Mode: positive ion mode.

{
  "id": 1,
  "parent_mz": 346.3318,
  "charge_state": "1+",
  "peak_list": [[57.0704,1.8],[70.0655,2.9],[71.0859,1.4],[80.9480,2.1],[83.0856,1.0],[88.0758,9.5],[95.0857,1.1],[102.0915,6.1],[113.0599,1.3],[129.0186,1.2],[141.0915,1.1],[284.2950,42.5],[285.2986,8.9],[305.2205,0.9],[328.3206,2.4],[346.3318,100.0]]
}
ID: Tentatively 2-[2-(2-hydroxyethoxy)ethyl-tetradecylamino]ethanol, CCCCCCCCCCCCCCN(CCO)CCOCCO or a related isomer (C20H43NO3, [M+H]+). Estimated probability 0.52. tR 4.7 min.
Structure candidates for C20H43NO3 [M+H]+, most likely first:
  2-[2-(2-hydroxyethoxy)ethyl-tetradecylamino]ethanol, CCCCCCCCCCCCCCN(CCO)CCOCCO, p=0.52
  none of these, p=0.48
Assigned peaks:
  m/z 57.0704 C4H9+
  m/z 70.0655 C4H8N+
  m/z 88.0758 C4H10NO+
  m/z 102.0915 C5H12NO+
  m/z 284.2950 C18H38NO+ (loss of C2H6O2)
  m/z 328.3206 C20H42NO2+ (loss of H2O)
  m/z 346.3318 precursor

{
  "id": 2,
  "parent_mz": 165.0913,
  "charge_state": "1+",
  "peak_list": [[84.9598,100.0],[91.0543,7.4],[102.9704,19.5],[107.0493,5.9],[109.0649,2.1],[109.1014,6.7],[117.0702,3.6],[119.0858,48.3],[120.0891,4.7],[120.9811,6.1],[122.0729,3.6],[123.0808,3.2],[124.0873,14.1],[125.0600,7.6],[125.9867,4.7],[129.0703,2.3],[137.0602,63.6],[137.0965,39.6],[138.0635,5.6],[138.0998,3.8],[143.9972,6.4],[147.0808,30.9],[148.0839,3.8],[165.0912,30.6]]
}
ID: The ion is C10H13O2+. Possibly formed in the source. Estimated probability 0.98. tR 5.3 min.
Assigned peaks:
  m/z 91.0543 C7H7+ (loss of C3H6O2)
  m/z 107.0493 C7H7O+ (loss of C3H6O)
  m/z 109.1014 C8H13+ (loss of C2O2)
  m/z 119.0858 C9H11+ (loss of CH2O2)
  m/z 125.0600 C7H9O2+ (loss of C3H4)
  m/z 137.0602 C8H9O2+ (loss of C2H4)
  m/z 137.0965 C9H13O+ (loss of CO)
  m/z 147.0808 C10H11O+ (loss of H2O)
  m/z 165.0912 precursor

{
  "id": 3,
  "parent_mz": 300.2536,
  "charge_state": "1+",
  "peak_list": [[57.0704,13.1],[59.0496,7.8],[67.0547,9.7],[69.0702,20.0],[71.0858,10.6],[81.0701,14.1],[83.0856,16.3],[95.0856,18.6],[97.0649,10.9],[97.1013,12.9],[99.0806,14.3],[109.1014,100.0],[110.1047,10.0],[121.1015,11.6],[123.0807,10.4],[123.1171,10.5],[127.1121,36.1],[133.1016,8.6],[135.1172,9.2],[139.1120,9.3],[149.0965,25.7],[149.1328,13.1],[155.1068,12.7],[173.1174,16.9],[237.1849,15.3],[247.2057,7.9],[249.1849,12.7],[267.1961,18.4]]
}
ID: Likely formula C17H30O3 ([M+NH4]+, ion C17H34NO3+). Estimated probability 0.87. tR 4.5 min.
Assigned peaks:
  m/z 57.0704 C4H9+
  m/z 59.0496 C3H7O+
  m/z 67.0547 C5H7+
  m/z 69.0702 C5H9+
  m/z 71.0858 C5H11+
  m/z 81.0701 C6H9+
  m/z 83.0856 C6H11+
  m/z 95.0856 C7H11+
  m/z 97.0649 C6H9O+
  m/z 97.1013 C7H13+
  m/z 99.0806 C6H11O+
  m/z 109.1014 C8H13+ (loss of C9H21NO3)
  m/z 121.1015 C9H13+ (loss of C8H21NO3)
  m/z 123.0807 C8H11O+ (loss of C9H23NO2)
  m/z 123.1171 C9H15+ (loss of C8H19NO3)
  m/z 127.1121 C8H15O+ (loss of C9H19NO2)
  m/z 133.1016 C10H13+ (loss of C7H21NO3)
  m/z 135.1172 C10H15+ (loss of C7H19NO3)
  m/z 139.1120 C9H15O+ (loss of C8H19NO2)
  m/z 149.0965 C10H13O+ (loss of C7H21NO2)
  m/z 149.1328 C11H17+ (loss of C6H17NO3)
  m/z 155.1068 C9H15O2+ (loss of C8H19NO)
  m/z 173.1174 C9H17O3+ (loss of C8H17N)
  m/z 237.1849 C15H25O2+ (loss of C2H9NO)
  m/z 247.2057 C17H27O+ (loss of 2 H2O + NH3)

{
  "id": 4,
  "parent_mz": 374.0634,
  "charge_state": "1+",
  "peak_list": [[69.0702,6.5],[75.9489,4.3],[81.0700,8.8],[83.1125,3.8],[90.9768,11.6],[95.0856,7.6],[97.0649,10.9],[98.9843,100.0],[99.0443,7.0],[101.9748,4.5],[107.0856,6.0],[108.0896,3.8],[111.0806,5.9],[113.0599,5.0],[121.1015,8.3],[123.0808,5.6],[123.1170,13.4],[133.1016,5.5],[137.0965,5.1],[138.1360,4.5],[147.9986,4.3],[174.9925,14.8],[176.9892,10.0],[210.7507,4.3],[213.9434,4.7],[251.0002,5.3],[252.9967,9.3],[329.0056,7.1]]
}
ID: Ranked ion formulas (unconfirmed): C14H17NO9P+ (80% of fragment height). If right, neutral C14H16NO9P, [M+H]+. Assuming C14H17NO9P+: assigned ions: 329.0056 C12H10O9P+, 137.0965 C9H13O+, 133.1016 C10H13+, 123.0808 C8H11O+, 121.1015 C9H13+, 113.0599 C6H9O2+, 111.0806 C7H11O+, 107.0856 C8H11+, 99.0443 C5H7O2+, 98.9843 H4O4P+, 97.0649 C6H9O+, 95.0856 C7H11+, 81.0700 C6H9+, 69.0702 C5H9+. tR 4.6 min.

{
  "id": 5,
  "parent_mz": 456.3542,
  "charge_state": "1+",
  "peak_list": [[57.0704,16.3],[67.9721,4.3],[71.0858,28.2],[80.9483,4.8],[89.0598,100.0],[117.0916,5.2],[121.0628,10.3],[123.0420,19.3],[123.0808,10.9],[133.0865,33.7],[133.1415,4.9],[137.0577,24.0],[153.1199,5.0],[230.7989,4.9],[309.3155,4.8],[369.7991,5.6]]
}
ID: Fragments with one fitting formula: 133.0865 C6H13O3+, 123.0808 C8H11O+, 117.0916 C6H13O2+, 89.0598 C4H9O2+, 71.0858 C5H11+, 57.0704 C4H9+. Possible markers: 133.0865 (polyethylene glycol unit), 89.0598 (polyethylene glycol unit). tR 4.7 min.

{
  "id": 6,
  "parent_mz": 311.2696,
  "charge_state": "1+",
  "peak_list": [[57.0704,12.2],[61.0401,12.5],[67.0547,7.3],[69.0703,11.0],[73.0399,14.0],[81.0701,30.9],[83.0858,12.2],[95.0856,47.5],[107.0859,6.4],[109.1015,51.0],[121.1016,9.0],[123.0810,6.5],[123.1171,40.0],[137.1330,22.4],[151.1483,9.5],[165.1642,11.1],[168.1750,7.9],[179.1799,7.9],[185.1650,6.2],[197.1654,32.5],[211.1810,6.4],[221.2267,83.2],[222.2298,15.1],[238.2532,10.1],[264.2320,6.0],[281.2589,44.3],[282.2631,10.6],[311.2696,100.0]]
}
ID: Ion formula probably C18H35N2O2+. Estimated probability 0.53. tR 4.8 min.
Assigned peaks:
  m/z 57.0704 C4H9+
  m/z 67.0547 C5H7+
  m/z 69.0703 C5H9+
  m/z 73.0399 C2H5N2O+
  m/z 81.0701 C6H9+
  m/z 83.0858 C6H11+
  m/z 95.0856 C7H11+
  m/z 107.0859 C8H11+
  m/z 109.1015 C8H13+
  m/z 121.1016 C9H13+ (loss of C9H22N2O2)
  m/z 123.0810 C8H11O+ (loss of C10H24N2O)
  m/z 123.1171 C9H15+ (loss of C9H20N2O2)
  m/z 137.1330 C10H17+ (loss of C8H18N2O2)
  m/z 151.1483 C11H19+ (loss of C7H16N2O2)
  m/z 165.1642 C12H21+ (loss of C6H14N2O2)
  m/z 168.1750 C11H22N+ (loss of C7H13NO2)
  m/z 179.1799 C13H23+ (loss of C5H12N2O2)
  m/z 185.1650 C10H21N2O+ (loss of C8H14O)
  m/z 197.1654 C11H21N2O+ (loss of C7H14O)
  m/z 211.1810 C12H23N2O+ (loss of C6H12O)
  m/z 221.2267 C16H29+ (loss of C2H6N2O2)
  m/z 238.2532 C16H32N+ (loss of C2H3NO2)
  m/z 264.2320 C17H30NO+ (loss of CH5NO)
  m/z 281.2589 C17H33N2O+ (loss of CH2O)
  m/z 311.2696 precursor

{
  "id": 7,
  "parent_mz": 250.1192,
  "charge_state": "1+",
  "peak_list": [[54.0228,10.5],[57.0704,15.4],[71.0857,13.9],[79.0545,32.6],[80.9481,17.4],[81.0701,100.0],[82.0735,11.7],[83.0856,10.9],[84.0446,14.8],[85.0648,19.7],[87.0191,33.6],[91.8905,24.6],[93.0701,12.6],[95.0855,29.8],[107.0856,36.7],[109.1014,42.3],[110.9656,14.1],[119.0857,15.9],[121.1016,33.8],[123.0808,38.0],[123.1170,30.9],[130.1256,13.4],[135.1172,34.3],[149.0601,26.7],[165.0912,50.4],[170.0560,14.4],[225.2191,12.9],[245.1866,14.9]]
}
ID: Ion formula probably C12H16N3O3+. Estimated probability 0.60. tR 4.8 min.
Assigned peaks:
  m/z 57.0704 C4H9+ (loss of C8H7N3O3)
  m/z 71.0857 C5H11+ (loss of C7H5N3O3)
  m/z 79.0545 C6H7+ (loss of C6H9N3O3)
  m/z 81.0701 C6H9+ (loss of C6H7N3O3)
  m/z 83.0856 C6H11+ (loss of C6H5N3O3)
  m/z 84.0446 C4H6NO+ (loss of C8H10N2O2)
  m/z 85.0648 C5H9O+ (loss of C7H7N3O2)
  m/z 87.0191 C2H3N2O2+ (loss of C10H13NO)
  m/z 93.0701 C7H9+ (loss of C5H7N3O3)
  m/z 95.0855 C7H11+ (loss of C5H5N3O3)
  m/z 107.0856 C8H11+ (loss of C4H5N3O3)
  m/z 109.1014 C8H13+ (loss of C4H3N3O3)
  m/z 119.0857 C9H11+ (loss of C3H5N3O3)
  m/z 121.1016 C9H13+ (loss of C3H3N3O3)
  m/z 123.0808 C8H11O+ (loss of C4H5N3O2)
  m/z 123.1170 C9H15+ (loss of C3HN3O3)
  m/z 135.1172 C10H15+ (loss of C2HN3O3)
  m/z 149.0601 C9H9O2+ (loss of C3H7N3O)
  m/z 165.0912 C10H13O2+ (loss of C2H3N3O)
  m/z 170.0560 C6H8N3O3+ (loss of C6H8)

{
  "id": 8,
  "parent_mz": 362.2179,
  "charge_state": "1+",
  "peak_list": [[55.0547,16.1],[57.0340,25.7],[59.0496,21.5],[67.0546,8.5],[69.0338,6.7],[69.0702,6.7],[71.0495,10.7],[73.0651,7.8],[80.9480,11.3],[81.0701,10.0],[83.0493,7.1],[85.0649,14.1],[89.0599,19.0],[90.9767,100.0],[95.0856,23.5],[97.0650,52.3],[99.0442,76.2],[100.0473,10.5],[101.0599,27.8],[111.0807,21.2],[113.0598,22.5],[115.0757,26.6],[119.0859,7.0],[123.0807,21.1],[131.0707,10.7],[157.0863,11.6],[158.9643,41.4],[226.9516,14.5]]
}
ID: Likely formula C17H28O7 ([M+NH4]+, ion C17H32NO7+). Estimated probability 0.74. tR 4.5 min.
Assigned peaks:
  m/z 55.0547 C4H7+
  m/z 57.0340 C3H5O+
  m/z 59.0496 C3H7O+
  m/z 67.0546 C5H7+
  m/z 69.0338 C4H5O+
  m/z 69.0702 C5H9+
  m/z 71.0495 C4H7O+
  m/z 73.0651 C4H9O+
  m/z 81.0701 C6H9+
  m/z 83.0493 C5H7O+
  m/z 85.0649 C5H9O+
  m/z 89.0599 C4H9O2+
  m/z 95.0856 C7H11+
  m/z 97.0650 C6H9O+
  m/z 99.0442 C5H7O2+
  m/z 101.0599 C5H9O2+
  m/z 111.0807 C7H11O+
  m/z 113.0598 C6H9O2+
  m/z 115.0757 C6H11O2+
  m/z 119.0859 C9H11+
  m/z 123.0807 C8H11O+
  m/z 131.0707 C6H11O3+
  m/z 157.0863 C8H13O3+

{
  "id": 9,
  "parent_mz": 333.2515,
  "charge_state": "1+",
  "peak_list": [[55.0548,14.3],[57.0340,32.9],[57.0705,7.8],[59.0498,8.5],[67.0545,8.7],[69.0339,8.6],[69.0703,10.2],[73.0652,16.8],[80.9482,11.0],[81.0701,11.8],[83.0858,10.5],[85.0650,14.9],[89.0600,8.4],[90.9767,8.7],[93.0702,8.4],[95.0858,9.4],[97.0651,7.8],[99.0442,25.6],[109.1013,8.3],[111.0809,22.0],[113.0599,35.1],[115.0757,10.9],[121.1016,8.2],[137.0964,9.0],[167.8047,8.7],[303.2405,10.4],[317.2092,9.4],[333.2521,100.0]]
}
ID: Ion formula probably C18H34N2NaO2+. This ion alone may not settle the call. Estimated probability 0.87. tR 4.8 min.
Assigned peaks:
  m/z 55.0548 C4H7+
  m/z 57.0340 C3H5O+
  m/z 57.0705 C4H9+
  m/z 59.0498 C3H7O+
  m/z 67.0545 C5H7+
  m/z 69.0339 C4H5O+
  m/z 69.0703 C5H9+
  m/z 73.0652 C4H9O+
  m/z 81.0701 C6H9+
  m/z 83.0858 C6H11+
  m/z 85.0650 C5H9O+
  m/z 93.0702 C7H9+
  m/z 95.0858 C7H11+
  m/z 97.0651 C6H9O+
  m/z 99.0442 C5H7O2+
  m/z 109.1013 C8H13+
  m/z 111.0809 C7H11O+
  m/z 113.0599 C6H9O2+
  m/z 115.0757 C6H11O2+
  m/z 121.1016 C9H13+
  m/z 137.0964 C9H13O+ (loss of C9H21N2NaO)
  m/z 303.2405 C17H32N2NaO+ (loss of CH2O)
  m/z 333.2521 precursor

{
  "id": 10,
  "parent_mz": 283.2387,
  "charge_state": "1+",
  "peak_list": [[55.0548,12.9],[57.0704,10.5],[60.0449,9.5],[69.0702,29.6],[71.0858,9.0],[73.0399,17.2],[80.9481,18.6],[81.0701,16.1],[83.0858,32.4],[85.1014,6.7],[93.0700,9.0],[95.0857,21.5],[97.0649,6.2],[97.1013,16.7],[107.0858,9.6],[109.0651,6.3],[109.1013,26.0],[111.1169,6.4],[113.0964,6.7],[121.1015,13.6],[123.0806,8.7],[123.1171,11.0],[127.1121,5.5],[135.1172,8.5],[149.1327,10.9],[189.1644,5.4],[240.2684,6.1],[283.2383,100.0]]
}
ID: Fragments with one fitting formula: 149.1327 C11H17+, 135.1172 C10H15+, 127.1121 C8H15O+, 123.1171 C9H15+, 123.0806 C8H11O+, 121.1015 C9H13+, 113.0964 C7H13O+, 111.1169 C8H15+, 109.1013 C8H13+, 109.0651 C7H9O+, 107.0858 C8H11+, 97.1013 C7H13+, 97.0649 C6H9O+, 95.0857 C7H11+, 93.0700 C7H9+, 85.1014 C6H13+, 83.0858 C6H11+, 81.0701 C6H9+, 73.0399 C2H5N2O+, 71.0858 C5H11+, 69.0702 C5H9+, 60.0449 C2H6NO+, 57.0704 C4H9+, 55.0548 C4H7+. Ranked ion formulas (unconfirmed): C16H31N2O2+ (94% of fragment height). tR 4.7 min.

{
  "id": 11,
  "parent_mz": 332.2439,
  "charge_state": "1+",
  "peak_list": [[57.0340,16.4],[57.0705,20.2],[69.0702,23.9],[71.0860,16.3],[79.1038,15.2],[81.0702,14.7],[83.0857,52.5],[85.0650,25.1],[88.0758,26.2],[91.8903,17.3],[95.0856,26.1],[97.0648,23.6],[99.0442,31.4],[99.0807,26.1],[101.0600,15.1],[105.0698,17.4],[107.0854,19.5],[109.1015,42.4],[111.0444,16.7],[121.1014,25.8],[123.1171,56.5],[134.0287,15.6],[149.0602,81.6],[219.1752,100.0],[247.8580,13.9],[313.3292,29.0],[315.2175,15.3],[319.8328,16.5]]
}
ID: Ion formula probably C17H34NO5+. Estimated probability 0.81. tR 5.1 min.
Assigned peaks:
  m/z 57.0340 C3H5O+
  m/z 57.0705 C4H9+
  m/z 69.0702 C5H9+
  m/z 71.0860 C5H11+
  m/z 81.0702 C6H9+
  m/z 83.0857 C6H11+
  m/z 85.0650 C5H9O+
  m/z 95.0856 C7H11+
  m/z 97.0648 C6H9O+
  m/z 99.0442 C5H7O2+
  m/z 99.0807 C6H11O+
  m/z 101.0600 C5H9O2+
  m/z 105.0698 C8H9+
  m/z 107.0854 C8H11+
  m/z 109.1015 C8H13+
  m/z 111.0444 C6H7O2+
  m/z 121.1014 C9H13+
  m/z 123.1171 C9H15+
  m/z 149.0602 C9H9O2+ (loss of C8H25NO3)
  m/z 219.1752 C15H23O+ (loss of C2H11NO4)
  m/z 315.2175 C17H31O5+ (loss of NH3)

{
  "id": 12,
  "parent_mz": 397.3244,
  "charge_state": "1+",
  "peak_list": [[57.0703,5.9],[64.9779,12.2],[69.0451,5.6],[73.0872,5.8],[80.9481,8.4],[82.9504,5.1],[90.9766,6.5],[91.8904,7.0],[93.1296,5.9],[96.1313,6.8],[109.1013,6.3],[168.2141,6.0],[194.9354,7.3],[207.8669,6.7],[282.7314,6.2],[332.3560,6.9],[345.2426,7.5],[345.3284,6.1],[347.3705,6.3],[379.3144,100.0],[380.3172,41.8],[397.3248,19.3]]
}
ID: Losses from the precursor: H2O to 379.3144. Fragments with one fitting formula: 109.1013 C8H13+, 69.0451 C3H5N2+, 57.0703 C4H9+. tR 5.1 min.

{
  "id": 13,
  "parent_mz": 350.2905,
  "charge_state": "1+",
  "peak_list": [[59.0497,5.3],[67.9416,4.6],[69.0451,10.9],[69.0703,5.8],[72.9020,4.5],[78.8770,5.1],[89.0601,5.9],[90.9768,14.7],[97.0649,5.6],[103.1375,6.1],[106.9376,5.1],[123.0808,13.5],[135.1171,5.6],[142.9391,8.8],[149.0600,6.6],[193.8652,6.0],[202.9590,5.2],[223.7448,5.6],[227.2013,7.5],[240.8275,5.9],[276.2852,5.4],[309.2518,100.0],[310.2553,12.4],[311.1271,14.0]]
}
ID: Fragments with one fitting formula: 135.1171 C10H15+, 123.0808 C8H11O+, 97.0649 C6H9O+, 89.0601 C4H9O2+, 69.0703 C5H9+, 69.0451 C3H5N2+, 59.0497 C3H7O+. tR 5.1 min.

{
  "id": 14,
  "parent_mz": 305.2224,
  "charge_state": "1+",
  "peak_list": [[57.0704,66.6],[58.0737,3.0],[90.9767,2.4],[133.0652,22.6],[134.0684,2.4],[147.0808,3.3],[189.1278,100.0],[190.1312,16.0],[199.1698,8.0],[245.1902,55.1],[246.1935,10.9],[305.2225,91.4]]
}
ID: Likely formula C18H28N2O2 ([M+H]+, ion C18H29N2O2+). Estimated probability 0.77. tR 4.4 min.
Assigned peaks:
  m/z 57.0704 C4H9+
  m/z 133.0652 C9H9O+ (loss of C9H20N2O)
  m/z 189.1278 C13H17O+ (loss of C5H12N2O)
  m/z 199.1698 C12H23O2+ (loss of C6H6N2)
  m/z 245.1902 C17H25O+ (loss of CH4N2O)
  m/z 305.2225 precursor

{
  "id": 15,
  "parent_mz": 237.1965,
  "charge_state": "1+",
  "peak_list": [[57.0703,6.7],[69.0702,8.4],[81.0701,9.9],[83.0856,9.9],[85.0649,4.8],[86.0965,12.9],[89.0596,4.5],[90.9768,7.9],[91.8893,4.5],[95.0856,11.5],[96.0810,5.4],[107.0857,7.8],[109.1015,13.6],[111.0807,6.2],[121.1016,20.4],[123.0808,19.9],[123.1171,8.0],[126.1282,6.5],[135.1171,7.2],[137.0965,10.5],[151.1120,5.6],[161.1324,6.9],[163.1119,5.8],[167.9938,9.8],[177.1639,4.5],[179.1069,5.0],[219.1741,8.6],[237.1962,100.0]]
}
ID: Likely formula C14H24N2O ([M+H]+, ion C14H25N2O+). Estimated probability 0.73. tR 4.6 min.
Assigned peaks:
  m/z 57.0703 C4H9+ (loss of C10H16N2O)
  m/z 69.0702 C5H9+ (loss of C9H16N2O)
  m/z 81.0701 C6H9+ (loss of C8H16N2O)
  m/z 83.0856 C6H11+ (loss of C8H14N2O)
  m/z 85.0649 C5H9O+ (loss of C9H16N2)
  m/z 86.0965 C5H12N+ (loss of C9H13NO)
  m/z 95.0856 C7H11+ (loss of C7H14N2O)
  m/z 96.0810 C6H10N+ (loss of C8H15NO)
  m/z 107.0857 C8H11+ (loss of C6H14N2O)
  m/z 109.1015 C8H13+ (loss of C6H12N2O)
  m/z 111.0807 C7H11O+ (loss of C7H14N2)
  m/z 121.1016 C9H13+ (loss of C5H12N2O)
  m/z 123.0808 C8H11O+ (loss of C6H14N2)
  m/z 123.1171 C9H15+ (loss of C5H10N2O)
  m/z 126.1282 C8H16N+ (loss of C6H9NO)
  m/z 135.1171 C10H15+ (loss of C4H10N2O)
  m/z 137.0965 C9H13O+ (loss of C5H12N2)
  m/z 151.1120 C10H15O+ (loss of C4H10N2)
  m/z 161.1324 C12H17+ (loss of C2H8N2O)
  m/z 163.1119 C11H15O+ (loss of C3H10N2)
  m/z 177.1639 C13H21+ (loss of CH4N2O)
  m/z 237.1962 precursor

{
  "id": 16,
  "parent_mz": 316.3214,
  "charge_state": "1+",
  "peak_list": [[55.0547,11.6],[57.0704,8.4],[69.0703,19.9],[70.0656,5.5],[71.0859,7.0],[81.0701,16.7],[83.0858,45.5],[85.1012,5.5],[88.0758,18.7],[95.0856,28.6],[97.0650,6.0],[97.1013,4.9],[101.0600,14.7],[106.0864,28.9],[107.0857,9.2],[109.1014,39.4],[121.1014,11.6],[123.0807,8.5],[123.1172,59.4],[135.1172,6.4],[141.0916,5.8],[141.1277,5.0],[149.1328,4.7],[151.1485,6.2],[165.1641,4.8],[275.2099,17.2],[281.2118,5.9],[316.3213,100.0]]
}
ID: Ion formula probably C19H42NO2+. Estimated probability 0.78. tR 4.9 min.
Assigned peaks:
  m/z 55.0547 C4H7+
  m/z 57.0704 C4H9+
  m/z 69.0703 C5H9+
  m/z 71.0859 C5H11+
  m/z 81.0701 C6H9+
  m/z 83.0858 C6H11+
  m/z 85.1012 C6H13+
  m/z 95.0856 C7H11+
  m/z 97.0650 C6H9O+
  m/z 97.1013 C7H13+
  m/z 101.0600 C5H9O2+
  m/z 107.0857 C8H11+
  m/z 109.1014 C8H13+
  m/z 121.1014 C9H13+ (loss of C10H29NO2)
  m/z 123.1172 C9H15+ (loss of C10H27NO2)
  m/z 135.1172 C10H15+ (loss of C9H27NO2)
  m/z 141.1277 C9H17O+ (loss of C10H25NO)
  m/z 149.1328 C11H17+ (loss of C8H25NO2)
  m/z 151.1485 C11H19+ (loss of C8H23NO2)
  m/z 165.1641 C12H21+ (loss of C7H21NO2)
  m/z 316.3213 precursor

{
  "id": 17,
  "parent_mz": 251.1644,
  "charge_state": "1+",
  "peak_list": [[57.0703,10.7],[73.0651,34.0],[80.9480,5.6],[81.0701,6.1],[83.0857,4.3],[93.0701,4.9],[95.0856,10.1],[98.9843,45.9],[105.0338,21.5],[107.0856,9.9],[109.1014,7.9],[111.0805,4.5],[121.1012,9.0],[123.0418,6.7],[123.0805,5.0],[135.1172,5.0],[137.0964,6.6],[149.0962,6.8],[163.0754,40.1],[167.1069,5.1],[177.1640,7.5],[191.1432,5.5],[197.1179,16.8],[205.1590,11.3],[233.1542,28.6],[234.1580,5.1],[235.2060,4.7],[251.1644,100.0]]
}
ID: Likely formula C15H22O3 ([M+H]+, ion C15H23O3+). Estimated probability 0.84. tR 4.6 min.
Assigned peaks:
  m/z 57.0703 C4H9+ (loss of C11H14O3)
  m/z 73.0651 C4H9O+ (loss of C11H14O2)
  m/z 81.0701 C6H9+ (loss of C9H14O3)
  m/z 83.0857 C6H11+ (loss of C9H12O3)
  m/z 93.0701 C7H9+ (loss of C8H14O3)
  m/z 95.0856 C7H11+ (loss of C8H12O3)
  m/z 105.0338 C7H5O+ (loss of C8H18O2)
  m/z 107.0856 C8H11+ (loss of C7H12O3)
  m/z 109.1014 C8H13+ (loss of C7H10O3)
  m/z 111.0805 C7H11O+ (loss of C8H12O2)
  m/z 121.1012 C9H13+ (loss of C6H10O3)
  m/z 123.0805 C8H11O+ (loss of C7H12O2)
  m/z 135.1172 C10H15+ (loss of C5H8O3)
  m/z 137.0964 C9H13O+ (loss of C6H10O2)
  m/z 149.0962 C10H13O+ (loss of C5H10O2)
  m/z 163.0754 C10H11O2+ (loss of C5H12O)
  m/z 167.1069 C10H15O2+ (loss of C5H8O)
  m/z 177.1640 C13H21+ (loss of C2H2O3)
  m/z 191.1432 C13H19O+ (loss of C2H4O2)
  m/z 197.1179 C11H17O3+ (loss of C4H6)
  m/z 205.1590 C14H21O+ (loss of CH2O2)
  m/z 233.1542 C15H21O2+ (loss of H2O)
  m/z 251.1644 precursor

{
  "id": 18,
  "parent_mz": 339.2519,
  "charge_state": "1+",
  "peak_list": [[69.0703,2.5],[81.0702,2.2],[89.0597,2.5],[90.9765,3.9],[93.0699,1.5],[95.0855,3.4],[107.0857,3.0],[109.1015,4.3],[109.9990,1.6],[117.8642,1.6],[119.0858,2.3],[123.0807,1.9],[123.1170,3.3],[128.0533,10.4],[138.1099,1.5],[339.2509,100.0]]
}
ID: Fragments with one fitting formula: 123.1170 C9H15+, 123.0807 C8H11O+, 119.0858 C9H11+, 109.1015 C8H13+, 107.0857 C8H11+, 95.0855 C7H11+, 93.0699 C7H9+, 89.0597 C4H9O2+, 81.0702 C6H9+, 69.0703 C5H9+. Possible markers: 89.0597 (polyethylene glycol unit). tR 5.1 min.

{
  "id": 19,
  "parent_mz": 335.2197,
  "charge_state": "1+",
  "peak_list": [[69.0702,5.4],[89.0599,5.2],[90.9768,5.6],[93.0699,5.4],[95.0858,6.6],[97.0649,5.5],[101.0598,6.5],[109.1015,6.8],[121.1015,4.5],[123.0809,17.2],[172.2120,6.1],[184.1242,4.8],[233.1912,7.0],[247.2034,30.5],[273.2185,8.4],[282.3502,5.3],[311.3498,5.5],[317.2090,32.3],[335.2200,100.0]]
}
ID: Likely formula C18H32O4 ([M+Na]+, ion C18H32NaO4+). Estimated probability 0.88. tR 4.8 min.
Assigned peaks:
  m/z 69.0702 C5H9+
  m/z 93.0699 C7H9+
  m/z 95.0858 C7H11+
  m/z 97.0649 C6H9O+
  m/z 101.0598 C5H9O2+
  m/z 109.1015 C8H13+
  m/z 121.1015 C9H13+
  m/z 123.0809 C8H11O+
  m/z 184.1242 C14H16+•
  m/z 233.1912 C16H25O+ (loss of C2H7NaO3)
  m/z 247.2034 C15H28NaO+ (loss of C3H4O3)
  m/z 273.2185 C17H30NaO+ (loss of CH2O3)
  m/z 317.2090 C18H30NaO3+ (loss of H2O)
  m/z 335.2200 precursor

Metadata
Sample metadata: a blank or control run
Repository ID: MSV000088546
